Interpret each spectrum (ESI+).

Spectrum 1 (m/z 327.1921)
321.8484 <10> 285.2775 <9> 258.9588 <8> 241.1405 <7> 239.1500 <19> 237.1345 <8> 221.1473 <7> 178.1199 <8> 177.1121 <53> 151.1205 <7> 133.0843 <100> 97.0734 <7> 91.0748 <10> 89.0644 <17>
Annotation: Ranked ion formulas (unconfirmed): C16H27N2O5+ 0.45. Low-mass fragments fit 91.0748 C4H11O2+. Elutes at 140 s.

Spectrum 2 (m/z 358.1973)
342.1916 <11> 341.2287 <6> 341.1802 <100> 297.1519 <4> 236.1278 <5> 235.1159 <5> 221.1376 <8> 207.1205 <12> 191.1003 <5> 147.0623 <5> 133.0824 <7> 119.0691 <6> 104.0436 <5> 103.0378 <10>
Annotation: Tentative composition C21H28NO4+. This scan alone may not settle the call. Some main peaks are unassigned, so the spectrum may be mixed. Elutes at 143 s.

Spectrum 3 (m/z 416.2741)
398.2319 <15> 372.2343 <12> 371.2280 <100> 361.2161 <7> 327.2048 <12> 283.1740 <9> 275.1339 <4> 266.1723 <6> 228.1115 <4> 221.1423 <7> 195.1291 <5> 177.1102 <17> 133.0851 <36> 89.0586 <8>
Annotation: Ranked ion formulas (unconfirmed): C20H38N3O6+ 0.34. Low-mass fragments fit 89.0586 C4H9O2+. Elutes at 148 s.

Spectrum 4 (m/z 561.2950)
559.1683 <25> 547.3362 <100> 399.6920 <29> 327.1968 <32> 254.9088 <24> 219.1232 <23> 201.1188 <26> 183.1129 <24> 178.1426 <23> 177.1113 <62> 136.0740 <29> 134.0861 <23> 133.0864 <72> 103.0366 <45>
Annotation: Not annotated. Elutes at 174 s.

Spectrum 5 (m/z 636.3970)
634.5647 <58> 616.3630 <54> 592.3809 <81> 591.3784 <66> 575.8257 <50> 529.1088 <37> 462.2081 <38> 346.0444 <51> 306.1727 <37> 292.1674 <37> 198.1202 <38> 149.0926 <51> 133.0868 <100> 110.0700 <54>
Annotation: Mass differences fit CH3NO to 591.3784. Elutes at 178 s.

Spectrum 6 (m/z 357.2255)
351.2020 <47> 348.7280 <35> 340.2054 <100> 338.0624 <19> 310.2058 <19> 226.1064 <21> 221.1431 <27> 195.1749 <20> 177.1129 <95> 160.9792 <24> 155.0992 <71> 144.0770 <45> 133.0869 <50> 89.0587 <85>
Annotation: Mass differences fit C6H10O5 to 195.1749. Low-mass fragments fit 89.0587 C4H9O2+. Elutes at 185 s.

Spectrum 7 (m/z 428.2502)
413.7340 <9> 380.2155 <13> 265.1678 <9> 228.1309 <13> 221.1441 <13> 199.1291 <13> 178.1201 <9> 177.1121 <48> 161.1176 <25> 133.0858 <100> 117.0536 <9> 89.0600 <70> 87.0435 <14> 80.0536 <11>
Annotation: Low-mass fragments fit 117.0536 C5H9O3+, 89.0600 C4H9O2+, 87.0435 C4H7O2+. Elutes at 198 s.

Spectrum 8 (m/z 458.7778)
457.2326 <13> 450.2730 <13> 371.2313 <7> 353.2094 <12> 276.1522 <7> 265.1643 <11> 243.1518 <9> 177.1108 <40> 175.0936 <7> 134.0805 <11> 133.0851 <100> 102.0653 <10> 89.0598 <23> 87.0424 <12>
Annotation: Low-mass fragments fit 134.0805 C5H12NO3+, 89.0598 C4H9O2+, 87.0424 C4H7O2+. Elutes at 201 s.

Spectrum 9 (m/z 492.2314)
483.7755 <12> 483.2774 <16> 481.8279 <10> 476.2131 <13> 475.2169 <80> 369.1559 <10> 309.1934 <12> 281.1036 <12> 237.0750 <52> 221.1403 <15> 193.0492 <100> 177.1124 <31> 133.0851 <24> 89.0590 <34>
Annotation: Low-mass fragments fit 89.0590 C4H9O2+. Elutes at 205 s.

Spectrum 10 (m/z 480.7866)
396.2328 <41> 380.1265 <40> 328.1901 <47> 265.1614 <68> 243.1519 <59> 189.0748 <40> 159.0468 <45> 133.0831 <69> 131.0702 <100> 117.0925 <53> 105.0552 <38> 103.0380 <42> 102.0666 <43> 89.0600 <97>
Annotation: Low-mass fragments fit 117.0925 C6H13O2+, 103.0380 C4H7O3+, 89.0600 C4H9O2+. Elutes at 205 s.

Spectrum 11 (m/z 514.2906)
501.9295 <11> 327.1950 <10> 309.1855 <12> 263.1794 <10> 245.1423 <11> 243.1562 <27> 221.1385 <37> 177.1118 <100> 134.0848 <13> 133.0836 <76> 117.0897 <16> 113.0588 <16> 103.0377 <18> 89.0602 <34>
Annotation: Low-mass fragments fit 103.0377 C4H7O3+, 89.0602 C4H9O2+. Elutes at 208 s.

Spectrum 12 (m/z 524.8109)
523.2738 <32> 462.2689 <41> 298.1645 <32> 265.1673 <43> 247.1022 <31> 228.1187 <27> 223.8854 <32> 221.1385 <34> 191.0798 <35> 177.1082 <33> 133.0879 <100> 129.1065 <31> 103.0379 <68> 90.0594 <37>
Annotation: Low-mass fragments fit 103.0379 C4H7O3+. Elutes at 209 s.

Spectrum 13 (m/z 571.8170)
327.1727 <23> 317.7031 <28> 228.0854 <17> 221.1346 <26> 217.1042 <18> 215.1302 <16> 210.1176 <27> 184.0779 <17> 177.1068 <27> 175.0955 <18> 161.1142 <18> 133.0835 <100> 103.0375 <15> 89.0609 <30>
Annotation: Low-mass fragments fit 103.0375 C4H7O3+, 89.0609 C4H9O2+. Elutes at 214 s.

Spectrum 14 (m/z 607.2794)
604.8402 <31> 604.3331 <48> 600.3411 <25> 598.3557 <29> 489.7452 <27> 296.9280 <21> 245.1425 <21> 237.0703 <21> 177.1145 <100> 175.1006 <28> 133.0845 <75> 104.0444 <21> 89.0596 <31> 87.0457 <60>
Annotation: Low-mass fragments fit 89.0596 C4H9O2+, 87.0457 C4H7O2+. Elutes at 217 s.

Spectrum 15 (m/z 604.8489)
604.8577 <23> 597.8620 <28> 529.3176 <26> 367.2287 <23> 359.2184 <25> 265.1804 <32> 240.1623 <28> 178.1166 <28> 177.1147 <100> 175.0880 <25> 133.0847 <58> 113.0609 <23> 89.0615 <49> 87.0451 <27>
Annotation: Low-mass fragments fit 89.0615 C4H9O2+, 87.0451 C4H7O2+. Elutes at 218 s.

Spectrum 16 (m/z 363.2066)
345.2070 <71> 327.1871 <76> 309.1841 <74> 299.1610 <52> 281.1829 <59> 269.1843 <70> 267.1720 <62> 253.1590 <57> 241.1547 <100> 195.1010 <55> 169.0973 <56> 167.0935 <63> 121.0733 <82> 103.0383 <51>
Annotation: Mass differences fit 2 H2O to 327.1871. Low-mass fragments fit 103.0383 C4H7O3+. Elutes at 219 s.

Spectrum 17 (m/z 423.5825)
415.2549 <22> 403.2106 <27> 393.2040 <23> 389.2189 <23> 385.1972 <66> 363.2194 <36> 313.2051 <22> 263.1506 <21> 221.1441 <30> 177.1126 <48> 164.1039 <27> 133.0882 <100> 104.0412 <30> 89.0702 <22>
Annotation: Low-mass fragments fit 89.0702 C3H9N2O+. Elutes at 219 s.

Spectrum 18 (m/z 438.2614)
419.9410 <26> 334.0014 <20> 333.0956 <20> 287.1740 <21> 232.1259 <19> 228.1141 <21> 221.1378 <39> 188.0998 <24> 177.1392 <29> 177.1140 <51> 133.0867 <100> 132.0670 <20>[C5H10NO3+] 107.0666 <20> 89.0580 <62>
Annotation: Tentative composition C25H37NNaO4+. The call may need more than this one scan. Elutes at 221 s.

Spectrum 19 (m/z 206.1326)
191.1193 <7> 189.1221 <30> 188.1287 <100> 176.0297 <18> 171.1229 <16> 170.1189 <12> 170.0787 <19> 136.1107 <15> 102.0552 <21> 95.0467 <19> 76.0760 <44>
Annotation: Low-mass fragments fit 76.0760 C3H10NO+. Elutes at 221 s.

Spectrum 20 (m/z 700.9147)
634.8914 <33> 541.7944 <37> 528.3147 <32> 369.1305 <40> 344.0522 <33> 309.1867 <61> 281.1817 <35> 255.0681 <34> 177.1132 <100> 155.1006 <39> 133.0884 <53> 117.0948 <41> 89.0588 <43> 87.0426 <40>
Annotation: Low-mass fragments fit 89.0588 C4H9O2+, 87.0426 C4H7O2+. Elutes at 223 s.

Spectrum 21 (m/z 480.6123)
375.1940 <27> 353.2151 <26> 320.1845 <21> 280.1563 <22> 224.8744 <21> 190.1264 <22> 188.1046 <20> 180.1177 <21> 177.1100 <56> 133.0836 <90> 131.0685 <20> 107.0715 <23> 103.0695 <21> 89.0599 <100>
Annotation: Low-mass fragments fit 89.0599 C4H9O2+. Elutes at 224 s.

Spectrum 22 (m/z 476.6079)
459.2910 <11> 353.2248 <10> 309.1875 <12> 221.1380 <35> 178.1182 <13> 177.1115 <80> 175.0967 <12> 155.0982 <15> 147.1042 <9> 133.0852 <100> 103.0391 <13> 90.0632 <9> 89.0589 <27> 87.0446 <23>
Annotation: Low-mass fragments fit 89.0589 C4H9O2+, 87.0446 C4H7O2+. Elutes at 225 s.

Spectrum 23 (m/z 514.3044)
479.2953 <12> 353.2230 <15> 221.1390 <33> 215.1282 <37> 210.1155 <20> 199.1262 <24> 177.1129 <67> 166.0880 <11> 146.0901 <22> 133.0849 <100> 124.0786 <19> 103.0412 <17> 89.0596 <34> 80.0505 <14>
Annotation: Low-mass fragments fit 89.0596 C4H9O2+, 80.0505 C5H6N+. Elutes at 228 s.

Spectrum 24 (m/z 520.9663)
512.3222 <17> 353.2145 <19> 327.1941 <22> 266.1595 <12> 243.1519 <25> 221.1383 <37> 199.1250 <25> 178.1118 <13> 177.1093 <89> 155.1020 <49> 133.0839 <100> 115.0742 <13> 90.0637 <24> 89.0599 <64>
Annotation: Low-mass fragments fit 89.0599 C4H9O2+. Elutes at 229 s.

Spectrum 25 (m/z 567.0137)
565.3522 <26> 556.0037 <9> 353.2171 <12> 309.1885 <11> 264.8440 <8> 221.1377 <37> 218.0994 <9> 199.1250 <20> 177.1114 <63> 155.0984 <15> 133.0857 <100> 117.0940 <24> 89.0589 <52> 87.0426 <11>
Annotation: Low-mass fragments fit 89.0589 C4H9O2+, 87.0426 C4H7O2+. Elutes at 232 s.

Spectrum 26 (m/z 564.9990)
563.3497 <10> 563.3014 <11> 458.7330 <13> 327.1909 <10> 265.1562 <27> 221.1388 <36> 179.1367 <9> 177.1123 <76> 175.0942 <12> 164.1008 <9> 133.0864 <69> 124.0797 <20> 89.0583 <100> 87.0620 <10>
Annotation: Low-mass fragments fit 89.0583 C4H9O2+. Elutes at 233 s.

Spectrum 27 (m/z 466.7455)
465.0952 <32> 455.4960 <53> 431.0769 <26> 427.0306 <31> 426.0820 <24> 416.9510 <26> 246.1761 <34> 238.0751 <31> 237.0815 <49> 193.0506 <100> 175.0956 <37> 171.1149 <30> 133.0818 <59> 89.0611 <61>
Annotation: Low-mass fragments fit 89.0611 C4H9O2+. Elutes at 233 s.

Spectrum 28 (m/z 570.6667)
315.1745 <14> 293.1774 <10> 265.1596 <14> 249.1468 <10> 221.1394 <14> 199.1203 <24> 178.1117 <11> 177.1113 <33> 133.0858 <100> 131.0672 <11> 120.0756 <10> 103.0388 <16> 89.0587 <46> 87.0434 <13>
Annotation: Low-mass fragments fit 89.0587 C4H9O2+, 87.0434 C4H7O2+. Elutes at 233 s.

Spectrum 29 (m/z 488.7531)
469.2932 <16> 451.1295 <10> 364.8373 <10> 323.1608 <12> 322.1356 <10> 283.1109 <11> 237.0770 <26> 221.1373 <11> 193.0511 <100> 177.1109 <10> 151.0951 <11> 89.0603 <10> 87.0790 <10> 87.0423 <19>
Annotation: Low-mass fragments fit 89.0603 C4H9O2+, 87.0423 C4H7O2+. Elutes at 234 s.

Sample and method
Organism or sample type: Homo sapiens
MS platform: maXis
Preparation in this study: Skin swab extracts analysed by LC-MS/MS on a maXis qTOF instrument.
Run details: material: skin swab extract
Study: skin swabs
MassIVE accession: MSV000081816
